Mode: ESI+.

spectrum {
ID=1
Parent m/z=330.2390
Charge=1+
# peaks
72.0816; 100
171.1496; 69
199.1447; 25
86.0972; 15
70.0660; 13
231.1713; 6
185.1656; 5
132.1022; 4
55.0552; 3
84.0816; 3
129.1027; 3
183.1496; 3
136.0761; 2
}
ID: C16H32N3O4+; most likely C16H31N3O4 as [M+H]+. No structure assigned. Retention time: 185 s.
Ranked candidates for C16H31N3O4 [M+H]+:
- Val-Val-Leu, CC(C)CC(NC(=O)C(NC(=O)C(N)C(C)C)C(C)C)C(=O)O: 0.29
- Val-Val-Ile, CCC(C)C(NC(=O)C(NC(=O)C(N)C(C)C)C(C)C)C(=O)O: 0.18
- other: 0.53
Assigned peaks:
- 231.1713 C11H23N2O3+
- 199.1447 C10H19N2O2+
- 185.1656 C10H21N2O+
- 171.1496 C9H19N2O+
- 132.1022 C6H14NO2+
- 86.0972 C5H12N+
- 72.0816 C4H10N+
- 70.0660 C4H8N+

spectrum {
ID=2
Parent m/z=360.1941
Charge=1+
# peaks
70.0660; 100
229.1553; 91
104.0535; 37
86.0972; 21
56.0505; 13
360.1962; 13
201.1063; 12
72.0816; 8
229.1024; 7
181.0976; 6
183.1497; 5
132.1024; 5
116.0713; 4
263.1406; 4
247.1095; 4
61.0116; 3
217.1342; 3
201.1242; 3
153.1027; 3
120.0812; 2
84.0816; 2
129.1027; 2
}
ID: C16H30N3O4S+; most likely C16H29N3O4S as [M+H]+. No structure assigned. Likely class: Carboxylic acids and derivatives. Retention time: 188 s.
Ranked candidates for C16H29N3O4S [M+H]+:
- Met-Pro-Leu, CSCCC(N)C(=O)N1CCCC1C(=O)NC(CC(C)C)C(=O)O: 0.20
- Met-Pro-Ile, CCC(C)C(NC(=O)C1CCCN1C(=O)C(N)CCSC)C(=O)O: 0.17
- other: 0.63
Assigned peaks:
- 360.1962 C16H30N3O4S+ (precursor)
- 263.1406 C14H19N2O3+
- 229.1553 C11H21N2O3+
- 201.1063 C9H17N2OS+
- 183.1497 C10H19N2O+
- 181.0976 C9H13N2O2+
- 132.1024 C6H14NO2+
- 116.0713 C5H10NO2+
- 104.0535 C4H10NS+
- 86.0972 C5H12N+
- 72.0816 C4H10N+
- 70.0660 C4H8N+
- 56.0505 C3H6N+

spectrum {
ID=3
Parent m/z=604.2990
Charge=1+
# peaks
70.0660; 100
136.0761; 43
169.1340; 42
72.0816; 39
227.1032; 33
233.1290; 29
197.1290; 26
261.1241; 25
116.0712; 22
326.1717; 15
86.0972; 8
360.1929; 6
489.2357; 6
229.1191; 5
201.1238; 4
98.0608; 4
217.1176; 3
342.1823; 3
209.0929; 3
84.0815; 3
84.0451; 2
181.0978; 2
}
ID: Likely beta-casochemotide-1, CC(C)C(NC(=O)C1CCCN1C(=O)C(N)Cc1ccc(O)cc1)C(=O)NC(CCC(=O)O)C(=O)N1CCCC1C(=O)O or a close isomer (C29H41N5O9, [M+H]+). Likely class: Polypeptides. Retention time: 194 s.
Ranked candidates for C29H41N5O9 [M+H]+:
- beta-casochemotide-1, CC(C)C(NC(=O)C1CCCN1C(=O)C(N)Cc1ccc(O)cc1)C(=O)NC(CCC(=O)O)C(=O)N1CCCC1C(=O)O: 0.77
- other: 0.23
Assigned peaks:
- 489.2357 C24H33N4O7+
- 360.1929 C19H26N3O4+
- 326.1717 C15H24N3O5+
- 261.1241 C14H17N2O3+
- 233.1290 C13H17N2O2+
- 229.1191 C10H17N2O4+
- 227.1032 C10H15N2O4+
- 201.1238 C9H17N2O3+
- 197.1290 C10H17N2O2+
- 169.1340 C9H17N2O+
- 136.0761 C8H10NO+
- 116.0712 C5H10NO2+
- 86.0972 C5H12N+
- 72.0816 C4H10N+
- 70.0660 C4H8N+

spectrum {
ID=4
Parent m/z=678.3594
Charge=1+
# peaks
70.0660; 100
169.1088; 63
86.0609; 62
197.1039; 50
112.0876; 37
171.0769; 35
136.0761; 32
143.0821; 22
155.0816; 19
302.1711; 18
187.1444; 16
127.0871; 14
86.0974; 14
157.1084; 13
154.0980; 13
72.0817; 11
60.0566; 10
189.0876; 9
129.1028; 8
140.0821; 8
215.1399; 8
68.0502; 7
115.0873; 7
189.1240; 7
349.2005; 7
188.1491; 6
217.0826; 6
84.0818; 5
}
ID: Tentative composition C30H48N9O9+. Retention time: 191 s.
Ranked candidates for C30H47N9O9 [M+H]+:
- CC(C)CC(NC(=O)CNC(=O)C1CC(O)CN1C(=O)C(Cc1ccc(O)cc1)NC(=O)CNC(=O)C(N)CCCNC(=N)N)C(=O)O (in silico): 0.11
- other: 0.89
Assigned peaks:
- 349.2005 C16H25N6O3+
- 217.0826 C8H13N2O5+
- 215.1399 C10H19N2O3+
- 197.1039 C8H13N4O2+
- 189.1240 C8H17N2O3+
- 189.0876 C7H13N2O4+
- 187.1444 C9H19N2O2+
- 171.0769 C7H11N2O3+
- 169.1088 C7H13N4O+
- 157.1084 C6H13N4O+
- 155.0816 C7H11N2O2+
- 154.0980 C7H12N3O+
- 143.0821 C6H11N2O2+
- 140.0821 C6H10N3O+
- 136.0761 C8H10NO+
- 129.1028 C6H13N2O+
- 127.0871 C6H11N2O+
- 115.0873 C5H11N2O+
- 112.0876 C5H10N3+
- 86.0974 C5H12N+
- 86.0609 C4H8NO+
- 84.0818 C5H10N+
- 72.0817 C4H10N+
- 70.0660 C4H8N+
- 68.0502 C4H6N+

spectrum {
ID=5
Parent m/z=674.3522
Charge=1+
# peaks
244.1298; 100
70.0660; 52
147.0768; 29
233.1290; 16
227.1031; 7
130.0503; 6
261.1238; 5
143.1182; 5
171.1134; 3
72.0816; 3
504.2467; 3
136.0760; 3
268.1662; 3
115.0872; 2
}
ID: Tentatively CC(N)C(=O)NC(C(=O)N1CCCC1C(=O)NC(Cc1ccc(O)cc1)C(=O)N1CCCC1C(=O)NC(CCC(N)=O)C(=O)O)C(C)C or a related isomer (C32H47N7O9, [M+H]+). Retention time: 201 s.
Ranked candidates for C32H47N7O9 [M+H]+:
- CC(N)C(=O)NC(C(=O)N1CCCC1C(=O)NC(Cc1ccc(O)cc1)C(=O)N1CCCC1C(=O)NC(CCC(N)=O)C(=O)O)C(C)C: 0.56
- other: 0.44
Assigned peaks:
- 261.1238 C14H17N2O3+
- 244.1298 C10H18N3O4+
- 233.1290 C13H17N2O2+
- 227.1031 C10H15N2O4+
- 147.0768 C5H11N2O3+
- 143.1182 C7H15N2O+
- 130.0503 C5H8NO3+
- 70.0660 C4H8N+

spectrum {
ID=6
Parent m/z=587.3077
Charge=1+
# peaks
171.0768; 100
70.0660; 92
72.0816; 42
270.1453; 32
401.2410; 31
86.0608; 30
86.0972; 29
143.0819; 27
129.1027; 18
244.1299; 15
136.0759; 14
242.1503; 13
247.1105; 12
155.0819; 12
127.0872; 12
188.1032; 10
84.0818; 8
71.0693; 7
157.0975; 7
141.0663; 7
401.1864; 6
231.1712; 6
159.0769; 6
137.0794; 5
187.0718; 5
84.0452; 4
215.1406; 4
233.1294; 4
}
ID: Tentative composition C25H43N6O10+. Retention time: 198 s.
Assigned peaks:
- 270.1453 C12H20N3O4+
- 247.1105 C16H13N3+•
- 244.1299 C10H18N3O4+
- 242.1503 C11H20N3O3+
- 231.1712 C11H23N2O3+
- 188.1032 C7H14N3O3+
- 187.0718 C7H11N2O4+
- 171.0768 C7H11N2O3+
- 159.0769 C6H11N2O3+
- 157.0975 C7H13N2O2+
- 155.0819 C7H11N2O2+
- 143.0819 C6H11N2O2+
- 141.0663 C6H9N2O2+
- 136.0759 C8H10NO+
- 129.1027 C6H13N2O+
- 127.0872 C6H11N2O+
- 86.0972 C5H12N+
- 86.0608 C4H8NO+
- 84.0818 C5H10N+
- 84.0452 C4H6NO+
- 72.0816 C4H10N+
- 70.0660 C4H8N+

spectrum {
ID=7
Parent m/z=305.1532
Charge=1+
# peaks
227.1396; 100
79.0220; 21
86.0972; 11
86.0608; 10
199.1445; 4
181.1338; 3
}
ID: Formula candidates: C13H25N2O4S+ (score 0.71, explains 100%). The first would be C13H24N2O4S as [M+H]+. If C13H25N2O4S+: main product ions: 227.1396 C11H19N2O3+, 86.0972 C5H12N+, 86.0608 C4H8NO+, 79.0220 C2H7OS+. Retention time: 199 s.

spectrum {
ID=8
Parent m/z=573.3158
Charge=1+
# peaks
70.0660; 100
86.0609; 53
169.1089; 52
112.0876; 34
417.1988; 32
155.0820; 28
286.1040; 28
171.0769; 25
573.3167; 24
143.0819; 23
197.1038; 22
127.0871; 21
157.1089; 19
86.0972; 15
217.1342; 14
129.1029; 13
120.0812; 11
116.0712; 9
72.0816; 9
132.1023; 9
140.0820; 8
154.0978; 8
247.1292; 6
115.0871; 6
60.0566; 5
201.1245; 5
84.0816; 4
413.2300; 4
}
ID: Tentatively NC(N)=NCCCC(N)C(=O)NCC(=O)N1CCCC1C(=O)NC(Cc1ccccc1)C(=O)N1CCCC1C(=O)O or a related isomer (C27H40N8O6, [M+H]+). Retention time: 189 s.
Ranked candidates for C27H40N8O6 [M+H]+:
- NC(N)=NCCCC(N)C(=O)NCC(=O)N1CCCC1C(=O)NC(Cc1ccccc1)C(=O)N1CCCC1C(=O)O: 0.42
- other: 0.58
Assigned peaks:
- 573.3167 C27H41N8O6+ (precursor)
- 413.2300 C21H29N6O3+
- 286.1040 C11H16N3O6+
- 247.1292 C10H19N2O5+
- 217.1342 C13H17N2O+
- 201.1245 C9H17N2O3+
- 197.1038 C8H13N4O2+
- 171.0769 C7H11N2O3+
- 169.1089 C7H13N4O+
- 157.1089 C6H13N4O+
- 155.0820 C7H11N2O2+
- 154.0978 C7H12N3O+
- 143.0819 C6H11N2O2+
- 140.0820 C6H10N3O+
- 132.1023 C6H14NO2+
- 129.1029 C6H13N2O+
- 127.0871 C6H11N2O+
- 120.0812 C8H10N+
- 116.0712 C5H10NO2+
- 115.0871 C5H11N2O+
- 112.0876 C5H10N3+
- 86.0972 C5H12N+
- 86.0609 C4H8NO+
- 84.0816 C5H10N+
- 72.0816 C4H10N+
- 70.0660 C4H8N+

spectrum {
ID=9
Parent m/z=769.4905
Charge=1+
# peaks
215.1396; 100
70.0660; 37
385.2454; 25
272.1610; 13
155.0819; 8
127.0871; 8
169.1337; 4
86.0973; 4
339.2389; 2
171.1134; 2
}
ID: By mass alone: 155.0819 C7H11N2O2+, 127.0871 C6H11N2O+, 70.0660 C4H8N+. Often a marker: 70.0660 (proline immonium); isomers are possible. Retention time: 194 s.

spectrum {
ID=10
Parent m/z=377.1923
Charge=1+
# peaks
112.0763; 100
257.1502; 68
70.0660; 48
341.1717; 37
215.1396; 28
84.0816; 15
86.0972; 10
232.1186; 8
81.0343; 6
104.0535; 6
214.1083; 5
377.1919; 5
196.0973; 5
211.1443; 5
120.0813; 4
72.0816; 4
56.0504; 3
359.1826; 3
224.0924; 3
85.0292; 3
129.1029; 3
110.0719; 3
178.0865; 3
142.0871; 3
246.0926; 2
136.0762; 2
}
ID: Mass differences fit 2 H2O to 341.1717, C6H10O5 to 215.1396. Formula candidates: C16H29N2O8+ (score 0.89, explains 91%). The first would be C16H28N2O8 as [M+H]+. If C16H29N2O8+: main product ions: 341.1717 C16H25N2O6+, 257.1502 C12H21N2O4+, 232.1186 C10H18NO5+, 215.1396 C10H19N2O3+, 214.1083 C10H16NO4+, 211.1443 C11H19N2O2+, 196.0973 C10H14NO3+, 112.0763 C6H10NO+, 86.0972 C5H12N+, 84.0816 C5H10N+, 81.0343 C5H5O+, 70.0660 C4H8N+. Retention time: 194 s.

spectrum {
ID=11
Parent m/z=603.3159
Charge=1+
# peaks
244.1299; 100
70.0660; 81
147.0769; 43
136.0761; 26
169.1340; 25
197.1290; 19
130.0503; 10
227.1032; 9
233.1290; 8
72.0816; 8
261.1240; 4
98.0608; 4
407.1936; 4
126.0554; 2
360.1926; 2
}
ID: Likely CC(C)C(N)C(=O)N1CCCC1C(=O)NC(Cc1ccc(O)cc1)C(=O)N1CCCC1C(=O)NC(CCC(N)=O)C(=O)O or a close isomer (C29H42N6O8, [M+H]+). Retention time: 186 s.
Ranked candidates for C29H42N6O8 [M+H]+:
- CC(C)C(N)C(=O)N1CCCC1C(=O)NC(Cc1ccc(O)cc1)C(=O)N1CCCC1C(=O)NC(CCC(N)=O)C(=O)O: 0.79
- other: 0.21
Assigned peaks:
- 261.1240 C14H17N2O3+
- 244.1299 C10H18N3O4+
- 233.1290 C13H17N2O2+
- 227.1032 C10H15N2O4+
- 197.1290 C10H17N2O2+
- 169.1340 C9H17N2O+
- 147.0769 C5H11N2O3+
- 136.0761 C8H10NO+
- 130.0503 C5H8NO3+
- 98.0608 C5H8NO+
- 72.0816 C4H10N+
- 70.0660 C4H8N+

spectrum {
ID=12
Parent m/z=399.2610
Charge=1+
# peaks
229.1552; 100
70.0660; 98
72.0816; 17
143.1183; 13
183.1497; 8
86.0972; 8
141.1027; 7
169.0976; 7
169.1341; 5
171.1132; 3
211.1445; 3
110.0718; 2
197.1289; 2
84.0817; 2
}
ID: Tentatively CCC(C)C(NC(=O)C1CCCN1C(=O)C(NC(=O)C(C)N)C(C)C)C(=O)O or a related isomer (C19H34N4O5, [M+H]+). Retention time: 198 s.
Ranked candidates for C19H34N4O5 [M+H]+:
- CCC(C)C(NC(=O)C1CCCN1C(=O)C(NC(=O)C(C)N)C(C)C)C(=O)O: 0.36
- CC(C)CC(NC(=O)C1CCCN1C(=O)C(NC(=O)C(C)N)C(C)C)C(=O)O (in silico): 0.03
- other: 0.61
Assigned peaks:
- 229.1552 C11H21N2O3+
- 183.1497 C10H19N2O+
- 169.1341 C9H17N2O+
- 169.0976 C8H13N2O2+
- 143.1183 C7H15N2O+
- 141.1027 C7H13N2O+
- 86.0972 C5H12N+
- 72.0816 C4H10N+
- 70.0660 C4H8N+

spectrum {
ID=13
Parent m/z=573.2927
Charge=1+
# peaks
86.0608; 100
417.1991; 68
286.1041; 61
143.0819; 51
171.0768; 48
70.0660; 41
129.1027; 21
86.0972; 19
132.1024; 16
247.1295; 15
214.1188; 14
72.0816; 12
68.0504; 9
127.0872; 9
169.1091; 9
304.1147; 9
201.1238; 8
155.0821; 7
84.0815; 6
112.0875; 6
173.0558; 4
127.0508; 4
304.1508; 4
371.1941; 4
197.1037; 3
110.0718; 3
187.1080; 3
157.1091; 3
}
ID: By mass alone: 171.0768 C7H11N2O3+, 169.1091 C7H13N4O+, 155.0821 C7H11N2O2+, 143.0819 C6H11N2O2+, 132.1024 C6H14NO2+, 129.1027 C6H13N2O+, 127.0872 C6H11N2O+, 112.0875 C5H10N3+, 86.0972 C5H12N+, 86.0608 C4H8NO+, 84.0815 C5H10N+, 72.0816 C4H10N+, 70.0660 C4H8N+. Often a marker: 86.0972 (leucine or isoleucine immonium), 70.0660 (proline immonium); isomers are possible. Retention time: 193 s.

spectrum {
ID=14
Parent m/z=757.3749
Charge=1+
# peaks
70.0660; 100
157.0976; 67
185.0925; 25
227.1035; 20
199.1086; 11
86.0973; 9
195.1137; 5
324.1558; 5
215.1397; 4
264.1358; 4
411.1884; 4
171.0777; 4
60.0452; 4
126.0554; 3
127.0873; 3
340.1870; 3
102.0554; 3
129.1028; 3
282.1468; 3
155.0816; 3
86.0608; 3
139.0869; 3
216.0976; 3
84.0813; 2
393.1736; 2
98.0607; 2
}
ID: C32H53N8O13+; most likely C32H52N8O13 as [M+H]+. No structure assigned. Retention time: 189 s.
Assigned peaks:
- 324.1558 C15H22N3O5+
- 227.1035 C10H15N2O4+
- 215.1397 C10H19N2O3+
- 199.1086 C9H15N2O3+
- 195.1137 C10H15N2O2+
- 185.0925 C8H13N2O3+
- 157.0976 C7H13N2O2+
- 86.0973 C5H12N+
- 70.0660 C4H8N+

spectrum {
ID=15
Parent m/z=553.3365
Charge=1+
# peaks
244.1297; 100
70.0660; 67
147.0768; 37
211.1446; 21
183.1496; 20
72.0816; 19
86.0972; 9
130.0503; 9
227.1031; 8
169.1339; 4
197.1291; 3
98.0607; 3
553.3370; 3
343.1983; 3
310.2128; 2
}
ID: Tentatively CC(C)CC(N)C(=O)N1CCCC1C(=O)NC(C(=O)N1CCCC1C(=O)NC(CCC(N)=O)C(=O)O)C(C)C or a related isomer (C26H44N6O7, [M+H]+). Retention time: 195 s.
Ranked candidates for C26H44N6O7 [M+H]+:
- CC(C)CC(N)C(=O)N1CCCC1C(=O)NC(C(=O)N1CCCC1C(=O)NC(CCC(N)=O)C(=O)O)C(C)C: 0.55
- other: 0.45
Assigned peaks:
- 553.3370 C26H45N6O7+ (precursor)
- 244.1297 C10H18N3O4+
- 227.1031 C10H15N2O4+
- 211.1446 C11H19N2O2+
- 183.1496 C10H19N2O+
- 147.0768 C5H11N2O3+
- 130.0503 C5H8NO3+
- 86.0972 C5H12N+
- 72.0816 C4H10N+
- 70.0660 C4H8N+

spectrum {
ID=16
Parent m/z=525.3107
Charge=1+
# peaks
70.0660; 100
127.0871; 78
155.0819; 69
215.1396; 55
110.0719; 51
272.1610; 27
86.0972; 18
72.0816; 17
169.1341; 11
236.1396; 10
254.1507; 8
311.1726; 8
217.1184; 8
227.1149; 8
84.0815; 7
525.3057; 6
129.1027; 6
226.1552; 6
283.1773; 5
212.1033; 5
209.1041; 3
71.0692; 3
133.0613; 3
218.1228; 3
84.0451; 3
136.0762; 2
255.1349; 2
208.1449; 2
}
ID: By mass alone: 169.1341 C9H17N2O+, 155.0819 C7H11N2O2+, 129.1027 C6H13N2O+, 127.0871 C6H11N2O+, 110.0719 C5H8N3+, 86.0972 C5H12N+, 84.0815 C5H10N+, 72.0816 C4H10N+, 70.0660 C4H8N+. Often a marker: 110.0719 (histidine immonium), 86.0972 (leucine or isoleucine immonium), 70.0660 (proline immonium); isomers are possible. Formula candidates: C26H45N4O5S+ (score 0.10, explains 100%). Retention time: 201 s.

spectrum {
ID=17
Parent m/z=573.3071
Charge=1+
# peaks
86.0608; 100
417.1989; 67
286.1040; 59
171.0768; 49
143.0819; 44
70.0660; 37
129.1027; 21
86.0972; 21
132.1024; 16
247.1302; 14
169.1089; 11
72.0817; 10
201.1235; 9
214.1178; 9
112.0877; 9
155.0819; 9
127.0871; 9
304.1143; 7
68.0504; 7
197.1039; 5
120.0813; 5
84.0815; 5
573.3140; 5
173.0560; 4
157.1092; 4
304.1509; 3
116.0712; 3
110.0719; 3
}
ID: Tentative composition C28H41N6O7+. The call may need more than this one scan. Retention time: 191 s.
Assigned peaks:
- 286.1040 C11H16N3O6+
- 201.1235 C9H17N2O3+
- 197.1039 C8H13N4O2+
- 173.0560 C6H9N2O4+
- 171.0768 C7H11N2O3+
- 169.1089 C7H13N4O+
- 155.0819 C7H11N2O2+
- 143.0819 C6H11N2O2+
- 132.1024 C6H14NO2+
- 129.1027 C6H13N2O+
- 127.0871 C6H11N2O+
- 120.0813 C8H10N+
- 112.0877 C5H10N3+
- 86.0972 C5H12N+
- 86.0608 C4H8NO+
- 84.0815 C5H10N+
- 72.0817 C4H10N+
- 70.0660 C4H8N+
- 68.0504 C4H6N+

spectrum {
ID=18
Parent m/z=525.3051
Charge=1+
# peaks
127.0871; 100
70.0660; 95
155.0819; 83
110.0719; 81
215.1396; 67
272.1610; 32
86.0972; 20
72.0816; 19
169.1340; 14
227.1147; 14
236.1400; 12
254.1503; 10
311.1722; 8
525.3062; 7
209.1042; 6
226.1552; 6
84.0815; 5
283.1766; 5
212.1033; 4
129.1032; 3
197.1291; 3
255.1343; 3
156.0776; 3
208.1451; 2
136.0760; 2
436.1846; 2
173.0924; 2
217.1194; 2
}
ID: Tentative composition C24H41N6O7+. Retention time: 197 s.
Assigned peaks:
- 525.3062 C24H41N6O7+ (precursor)
- 311.1722 C14H23N4O4+
- 272.1610 C12H22N3O4+
- 254.1503 C12H20N3O3+
- 236.1400 C12H18N3O2+
- 227.1147 C9H15N4O3+
- 226.1552 C11H20N3O2+
- 215.1396 C10H19N2O3+
- 212.1033 C9H14N3O3+
- 209.1042 C9H13N4O2+
- 169.1340 C9H17N2O+
- 155.0819 C7H11N2O2+
- 127.0871 C6H11N2O+
- 110.0719 C5H8N3+
- 86.0972 C5H12N+
- 84.0815 C5H10N+
- 72.0816 C4H10N+
- 70.0660 C4H8N+

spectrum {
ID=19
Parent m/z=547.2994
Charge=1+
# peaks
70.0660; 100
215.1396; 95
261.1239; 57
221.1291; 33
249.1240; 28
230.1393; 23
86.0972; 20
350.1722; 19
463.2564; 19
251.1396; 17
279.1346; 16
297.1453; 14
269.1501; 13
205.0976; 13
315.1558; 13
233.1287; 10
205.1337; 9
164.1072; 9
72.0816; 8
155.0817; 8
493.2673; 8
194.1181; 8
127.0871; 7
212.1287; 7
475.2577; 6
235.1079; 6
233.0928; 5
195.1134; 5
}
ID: By mass alone: 164.1072 C10H14NO+, 155.0817 C7H11N2O2+, 127.0871 C6H11N2O+, 86.0972 C5H12N+, 72.0816 C4H10N+, 70.0660 C4H8N+. Often a marker: 86.0972 (leucine or isoleucine immonium), 70.0660 (proline immonium); isomers are possible. Retention time: 201 s.

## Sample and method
Instrument: Q Exactive
Run details: extract: methanol-water 1:1; time: 18 h; run type: medium control; treatment: chemical mixture added; method: C18 reverse phase, positive ESI, Q Exactive
Study: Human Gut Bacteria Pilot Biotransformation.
